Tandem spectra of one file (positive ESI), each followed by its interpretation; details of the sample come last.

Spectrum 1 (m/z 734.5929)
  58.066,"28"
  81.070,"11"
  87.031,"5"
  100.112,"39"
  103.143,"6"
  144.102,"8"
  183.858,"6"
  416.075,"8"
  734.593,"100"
By mass alone: 144.102 C7H14NO2+, 100.112 C6H14N+, 81.070 C6H9+. It comes off at 9.9 min.

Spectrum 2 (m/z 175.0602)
  55.055,"16" C4H7+
  69.034,"62" C4H5O+
  83.049,"56" C5H7O+ (C2H4O4 lost)
  85.028,"25" C4H5O2+ (C3H6O3 lost)
  92.904,"18"
  111.044,"25" C6H7O2+ (CH2O2 + H2O lost)
  129.054,"18" C6H9O3+ (CH2O2 lost)
  133.930,"42"
  147.065,"23" C6H11O4+ (CO lost)
  151.941,"100"
Likely formula C7H10O5 ([M+H]+, ion C7H11O5+). It comes off at 9.9 min.
Structure candidates, most likely first: O=COC1COC2C(O)COC12 as [M+H]+: 0.24 | [2-(3,4-dihydroxyoxolan-2-yl)-2-hydroxyethyl] formate, O=COCC(O)C1OCC(O)C1O as [M+H-H2O]+: 0.06 | 3,5,10,11-tetraoxatricyclo[6.2.1.02,6]undecan-7-ol, OC1C2COC(O2)C2OCOC12 as [M+H]+: 0.06 | other: 0.64

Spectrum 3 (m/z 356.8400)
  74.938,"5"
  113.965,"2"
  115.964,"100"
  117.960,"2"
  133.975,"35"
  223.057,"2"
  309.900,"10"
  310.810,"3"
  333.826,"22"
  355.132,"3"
Likely inorganic or metal-containing ion. It comes off at 9.9 min.

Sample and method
Instrument: Q Exactive
Study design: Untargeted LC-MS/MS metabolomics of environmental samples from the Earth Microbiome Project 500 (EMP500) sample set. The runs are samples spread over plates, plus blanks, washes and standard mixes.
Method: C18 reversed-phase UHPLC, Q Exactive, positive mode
Run type: blank
Project: EMP 500 Metabolomics
